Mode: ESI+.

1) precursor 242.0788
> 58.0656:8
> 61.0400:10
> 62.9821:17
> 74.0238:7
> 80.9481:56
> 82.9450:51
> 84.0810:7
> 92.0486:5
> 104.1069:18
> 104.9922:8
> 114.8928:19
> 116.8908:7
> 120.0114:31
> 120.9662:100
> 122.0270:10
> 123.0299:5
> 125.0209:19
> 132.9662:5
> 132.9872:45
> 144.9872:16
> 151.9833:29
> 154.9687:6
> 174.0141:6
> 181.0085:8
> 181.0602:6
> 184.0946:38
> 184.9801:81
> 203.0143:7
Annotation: Ion formula C9H17KNO4+; adduct and structure open. This ion alone may not settle the call. Some main peaks are unassigned, so the spectrum may be mixed. Observed at 0.3 min.

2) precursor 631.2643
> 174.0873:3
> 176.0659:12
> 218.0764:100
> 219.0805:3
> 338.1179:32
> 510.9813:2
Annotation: Candidate ion formulas, none certain: C27H43N4O11S+ 0.10. Observed at 0.4 min.

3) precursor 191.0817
> 86.0600:4 C4H8NO+
> 98.0600:2
> 105.9628:2
> 116.9665:7
> 128.0227:5
> 128.9508:4
> 139.9823:12
> 146.0269:5
> 146.0600:8 C9H8NO+ loss of CH3NO
> 149.9405:5
> 167.9768:23
> 168.9455:5
> 173.0710:100 C10H9N2O+ loss of H2O
> 174.0547:4 C10H8NO2+ loss of NH3
> 174.0741:4
> 191.0815:85 precursor
Annotation: Ion formula probably C10H11N2O2+. Confidence 0.61. Observed at 0.6 min.

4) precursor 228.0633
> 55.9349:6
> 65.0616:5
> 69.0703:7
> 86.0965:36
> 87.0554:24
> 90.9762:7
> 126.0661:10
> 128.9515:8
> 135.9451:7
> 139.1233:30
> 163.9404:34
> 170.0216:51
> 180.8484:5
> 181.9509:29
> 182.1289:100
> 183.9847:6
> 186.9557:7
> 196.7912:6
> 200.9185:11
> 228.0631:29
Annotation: Reads as inorganic or metal-containing ion. This scan alone may not settle the call. Confidence 0.78. Observed at 1.5 min.

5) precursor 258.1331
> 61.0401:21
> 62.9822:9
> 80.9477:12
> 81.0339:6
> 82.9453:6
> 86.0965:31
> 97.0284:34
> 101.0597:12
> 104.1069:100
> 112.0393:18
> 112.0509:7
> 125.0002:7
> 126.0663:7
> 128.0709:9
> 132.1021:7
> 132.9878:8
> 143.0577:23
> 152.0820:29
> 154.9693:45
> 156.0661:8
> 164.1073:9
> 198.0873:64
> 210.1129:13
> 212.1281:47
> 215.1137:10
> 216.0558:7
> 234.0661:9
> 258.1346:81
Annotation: Precursor loses CH2O2 to 212.1281. By mass alone: 164.1073 C10H14NO+, 156.0661 C7H10NO3+, 152.0820 C7H10N3O+, 132.1021 C6H14NO2+, 128.0709 C6H10NO2+, 126.0663 C5H8N3O+, 112.0509 C4H6N3O+, 112.0393 C5H6NO2+, 104.1069 C5H14NO+, 101.0597 C5H9O2+, 97.0284 C5H5O2+, 86.0965 C5H12N+, 81.0339 C5H5O+. Observed at 0.4 min.

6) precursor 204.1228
> 55.0627:4
> 55.9342:5
> 60.0448:90 C2H6NO+
> 60.0811:20 C3H10N+
> 81.0699:6 C6H9+
> 84.9597:25
> 85.0285:100 C4H5O2+
> 109.0646:7 C7H9O+ loss of C2H9NO3
> 123.0803:21 C8H11O+ loss of CH7NO3
> 126.0542:6 C6H8NO2+ loss of C3H10O2
> 128.9508:10
> 130.0653:7
> 135.0071:8
> 139.9820:43
> 145.0495:24 C6H9O4+ loss of C3H9N
> 146.0594:7
> 146.9615:19
> 158.0599:29
> 163.0023:9
> 163.9395:9
> 169.0854:5 C9H13O3+ loss of H2O + NH3
> 181.9506:6
> 187.0961:6 C9H15O4+ loss of NH3
> 188.0712:21
> 204.1220:41 precursor
Annotation: Ion formula probably C9H18NO4+. Confidence 0.90. Observed at 2.4 min.

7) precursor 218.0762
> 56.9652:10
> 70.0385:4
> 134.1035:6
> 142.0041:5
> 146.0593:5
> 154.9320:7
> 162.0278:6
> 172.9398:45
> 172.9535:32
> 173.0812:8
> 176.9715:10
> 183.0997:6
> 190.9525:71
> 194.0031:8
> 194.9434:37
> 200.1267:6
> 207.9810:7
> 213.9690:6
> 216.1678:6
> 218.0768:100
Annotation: Reads as inorganic or metal-containing ion. Confidence 0.80. Observed at 2.6 min.

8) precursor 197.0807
> 56.9653:12
> 73.0289:4
> 81.0699:6 C6H9+
> 85.0287:4
> 93.0697:4
> 95.1227:2
> 109.0648:3
> 113.9639:11
> 126.9552:9
> 131.9743:5
> 131.9964:4
> 137.0597:100 C8H9O2+ loss of C2H4O2
> 137.0956:4
> 139.0756:3
> 144.9662:3
> 150.0077:33
> 151.0112:5
> 151.0396:5 C8H7O3+ loss of C2H6O
> 168.0182:16
> 169.0173:2
> 174.9855:19
Annotation: C10H13O4+; most likely C10H12O4 as [M+H]+. No structure assigned. Confidence 0.86. Observed at 2.6 min.
